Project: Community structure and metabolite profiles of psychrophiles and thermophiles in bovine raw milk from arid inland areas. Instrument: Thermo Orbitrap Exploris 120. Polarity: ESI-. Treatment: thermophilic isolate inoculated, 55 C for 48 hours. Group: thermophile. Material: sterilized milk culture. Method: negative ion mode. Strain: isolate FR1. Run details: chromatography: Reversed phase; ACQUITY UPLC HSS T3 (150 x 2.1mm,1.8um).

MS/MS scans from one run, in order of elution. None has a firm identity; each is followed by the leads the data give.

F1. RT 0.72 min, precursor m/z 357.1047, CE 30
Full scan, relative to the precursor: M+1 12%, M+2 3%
57.0571; 4
59.0141; 9 [C2H3O2-]
59.9825; 4
71.0144; 7 [C3H3O2-]
75.0091; 33 [C2H3O3-]
89.0250; 9 [C3H5O3-]
101.0253; 8 [C4H5O3-]
119.0351; 5 [C4H7O4-]
129.0200; 14 [C5H5O4-]
159.0305; 12 [C6H7O5-]
160.8930; 4
195.0517; 6 [C6H11O7-]
215.0126; 5
221.0669; 5 [C8H13O7-]
227.9135; 5
257.8428; 4
357.1054; 100 [C12H21O12- (precursor)]
ID: [M-H]- of C12H22O12; a weak lead is Lactobionic acid, O=C(O)C(O)C(O)C(OC1OC(CO)C(O)C(O)C1O)C(O)CO or something close to it.
Possible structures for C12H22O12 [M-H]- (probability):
- Lactobionic acid, O=C(O)C(O)C(O)C(OC1OC(CO)C(O)C(O)C1O)C(O)CO (50%)
- melibionic acid, O=C(O)C(O)C(O)C(O)C(O)COC1OC(CO)C(O)C(O)C1O (14%)
- O=C(O)C(O)C(O)(C(O)C(O)CO)C1OC(CO)C(O)C(O)C1O (3%)
- none of these (33%)

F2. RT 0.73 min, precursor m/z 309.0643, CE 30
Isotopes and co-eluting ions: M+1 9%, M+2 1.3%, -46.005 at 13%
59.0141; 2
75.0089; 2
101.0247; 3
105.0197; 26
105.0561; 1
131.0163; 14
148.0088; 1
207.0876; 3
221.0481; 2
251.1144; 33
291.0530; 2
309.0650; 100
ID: No formula scored well. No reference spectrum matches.

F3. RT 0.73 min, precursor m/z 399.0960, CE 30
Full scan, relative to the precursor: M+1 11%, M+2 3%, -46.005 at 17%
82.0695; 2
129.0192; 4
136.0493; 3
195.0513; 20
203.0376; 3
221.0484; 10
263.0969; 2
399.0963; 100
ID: Candidate ion formulas, none certain: C18H15N4O7-, score 0.53. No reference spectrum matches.

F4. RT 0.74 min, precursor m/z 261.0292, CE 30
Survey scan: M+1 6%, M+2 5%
80.9652; 1
96.9605; 42 [HO4S-]
102.0741; 1
131.0160; 3
173.9644; 1
179.0356; 3
261.0297; 100 [C6H13O9S- (precursor)]
ID: Tentative composition C6H13O9S-.

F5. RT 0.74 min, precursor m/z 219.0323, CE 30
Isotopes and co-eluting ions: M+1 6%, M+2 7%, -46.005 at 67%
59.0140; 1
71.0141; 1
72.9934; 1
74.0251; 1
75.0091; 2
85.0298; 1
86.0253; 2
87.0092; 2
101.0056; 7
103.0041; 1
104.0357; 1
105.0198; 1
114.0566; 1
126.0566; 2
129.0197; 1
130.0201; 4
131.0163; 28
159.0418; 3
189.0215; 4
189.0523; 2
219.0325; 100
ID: Losses from the precursor: CH2O to 189.0215. No formula scored well. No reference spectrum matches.

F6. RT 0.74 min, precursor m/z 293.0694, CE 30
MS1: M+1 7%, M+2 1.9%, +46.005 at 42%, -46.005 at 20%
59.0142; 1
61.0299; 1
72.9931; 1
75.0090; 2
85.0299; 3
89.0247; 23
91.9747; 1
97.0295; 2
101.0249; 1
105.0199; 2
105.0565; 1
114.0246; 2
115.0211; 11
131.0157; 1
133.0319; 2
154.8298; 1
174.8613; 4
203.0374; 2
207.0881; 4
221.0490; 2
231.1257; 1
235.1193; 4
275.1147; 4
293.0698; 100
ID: No formula scored well. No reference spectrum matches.

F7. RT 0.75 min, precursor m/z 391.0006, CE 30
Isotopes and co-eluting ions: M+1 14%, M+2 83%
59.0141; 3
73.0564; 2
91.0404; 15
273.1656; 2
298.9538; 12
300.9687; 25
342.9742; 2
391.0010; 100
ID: Candidate ion formulas, none certain: C15H13Cl2O8-, score 0.27; C13H13O10P2-, score 0.23. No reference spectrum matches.

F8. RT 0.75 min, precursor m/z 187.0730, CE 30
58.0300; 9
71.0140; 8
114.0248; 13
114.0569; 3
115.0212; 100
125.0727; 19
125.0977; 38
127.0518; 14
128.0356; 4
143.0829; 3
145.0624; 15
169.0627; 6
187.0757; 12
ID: Tentative composition C7H11N2O4-. The spectrum may be mixed.

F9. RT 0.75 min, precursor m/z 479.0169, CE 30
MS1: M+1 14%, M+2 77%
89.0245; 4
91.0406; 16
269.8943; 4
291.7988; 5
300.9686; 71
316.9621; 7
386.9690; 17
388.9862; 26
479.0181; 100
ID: Likely inorganic or metal-containing ion.

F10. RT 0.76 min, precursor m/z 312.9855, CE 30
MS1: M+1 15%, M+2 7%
53.0571; 3
80.9655; 13 [HO3S-]
156.8448; 3
233.0282; 21 [C12H9O3S- loss of SO3]
312.9861; 100 [C12H9O6S2- (precursor)]
ID: C12H9O6S2-; most likely C12H10O6S2 as [M-H]-. No structure assigned.
Possible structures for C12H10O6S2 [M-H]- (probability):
- 4-(4-sulfophenyl)benzenesulfonic acid, O=S(=O)(O)c1ccc(-c2ccc(S(=O)(=O)O)cc2)cc1 (44%)
- 3-phenylbenzene-1,2-disulfonic acid, O=S(=O)(O)c1cccc(-c2ccccc2)c1S(=O)(=O)O (5%)
- 1,2-dihydroacenaphthylene-3,8-disulfonic acid, O=S(=O)(O)c1ccc2ccc(S(=O)(=O)O)c3c2c1CC3 (4%)
- none of these (47%)

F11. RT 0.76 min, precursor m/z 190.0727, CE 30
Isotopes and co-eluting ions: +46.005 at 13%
75.0094; 30 [C2H3O3-]
101.0251; 100 [C4H5O3- loss of C3H7NO2]
102.0567; 87 [C4H8NO2- loss of C3H4O3]
111.0088; 27 [C5H3O3- loss of C2H9NO2]
129.0204; 58 [C5H5O4- loss of C2H7NO]
129.0561; 49 [C6H9O3- loss of CH3NO2]
146.0470; 87 [C5H8NO4- loss of C2H4O]
156.1935; 23
173.0468; 91 [C7H9O5- loss of NH3]
190.0735; 30 [C7H12NO5- (precursor)]
ID: C7H12NO5-; most likely C7H13NO5 as [M-H]-. No structure assigned. Likely class: Carboxylic acids and derivatives.
Possible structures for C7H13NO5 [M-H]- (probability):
- CC(O)C(CC(N)C(=O)O)C(=O)O (in silico) (13%)
- CC(NC(C(=O)O)C(C)O)C(=O)O (4%)
- none of these (83%)

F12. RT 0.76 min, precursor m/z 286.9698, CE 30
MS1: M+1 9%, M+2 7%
207.0128; 48 [C10H7O3S- loss of SO3]
208.0159; 2
286.9699; 100 [C10H7O6S2- (precursor)]
ID: [M-H]- of C10H8O6S2; a weak lead is Naphthalene-2,6-disulfonic acid, O=S(=O)(O)c1ccc2cc(S(=O)(=O)O)ccc2c1 or something close to it. Likely class: Naphthalenes.
Possible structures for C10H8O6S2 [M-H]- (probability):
- Naphthalene-2,6-disulfonic acid, O=S(=O)(O)c1ccc2cc(S(=O)(=O)O)ccc2c1 (15%)
- 1,5-naphthalenedisulfonic acid, O=S(=O)(O)c1cccc2c(S(=O)(=O)O)cccc12 (10%)
- naphthalene-2,7-disulfonic acid, O=S(=O)(O)c1ccc2ccc(S(=O)(=O)O)cc2c1 (8%)
- naphthalene-1,6-disulfonic acid, O=S(=O)(O)c1ccc2c(S(=O)(=O)O)cccc2c1 (5%)
- none of these (62%)

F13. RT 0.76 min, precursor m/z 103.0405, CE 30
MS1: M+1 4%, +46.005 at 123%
59.0141; 100 [C2H3O2- loss of C2H4O]
103.0405; 41 [C4H7O3- (precursor)]
ID: [M-H]- of C4H8O3; best candidate, uncertain: 3-hydroxybutyric acid, CC(O)CC(=O)O.
Possible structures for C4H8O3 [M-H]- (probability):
- 3-hydroxybutyric acid, CC(O)CC(=O)O (66%)
- 1,3-Dihydroxybutan-2-one, CC(O)C(=O)CO (10%)
- none of these (24%)

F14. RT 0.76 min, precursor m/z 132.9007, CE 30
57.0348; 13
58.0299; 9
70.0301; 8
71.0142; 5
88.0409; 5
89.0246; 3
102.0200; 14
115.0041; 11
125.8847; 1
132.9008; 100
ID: No formula scored well. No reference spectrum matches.

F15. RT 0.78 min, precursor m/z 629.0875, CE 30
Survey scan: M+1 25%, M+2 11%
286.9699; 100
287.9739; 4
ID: Likely inorganic or metal-containing ion.

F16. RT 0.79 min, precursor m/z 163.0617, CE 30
59.0140; 64 [C2H3O2-]
61.0298; 45 [C2H5O2-]
72.9934; 11 [C2HO3- loss of C4H10O2]
75.0092; 8 [C2H3O3- loss of C4H8O2]
79.9577; 100
81.9537; 7
95.9008; 7
101.0247; 63 [C4H5O3- loss of C2H6O2]
130.0083; 14
163.0619; 62 [C6H11O5- (precursor)]
ID: Composition C6H11O5-; not identified further. The spectrum may be mixed.

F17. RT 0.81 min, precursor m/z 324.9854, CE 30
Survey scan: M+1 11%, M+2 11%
94.0445; 2
245.0288; 34 [C13H9O3S- loss of SO3]
278.1791; 2
303.0976; 2
324.9856; 100 [C13H9O6S2- (precursor)]
ID: C13H9O6S2-; most likely C13H10O6S2 as [M-H]-. No structure assigned.
Possible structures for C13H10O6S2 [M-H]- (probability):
- 9H-fluorene-2,7-disulfonic acid, O=S(=O)(O)c1ccc2c(c1)Cc1cc(S(=O)(=O)O)ccc1-2 (15%)
- none of these (85%)

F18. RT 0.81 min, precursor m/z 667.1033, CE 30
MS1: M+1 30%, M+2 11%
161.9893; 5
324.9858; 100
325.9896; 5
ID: Likely inorganic or metal-containing ion.

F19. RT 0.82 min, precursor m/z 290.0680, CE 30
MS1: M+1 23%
115.9203; 13
142.0668; 14 [C10H8N-]
143.0396; 14
146.9890; 14
149.0636; 15
169.0634; 13
174.0930; 100 [C11H12NO-]
184.0783; 62 [C12H10NO-]
205.0221; 15
ID: Tentative composition C14H12NO6-.
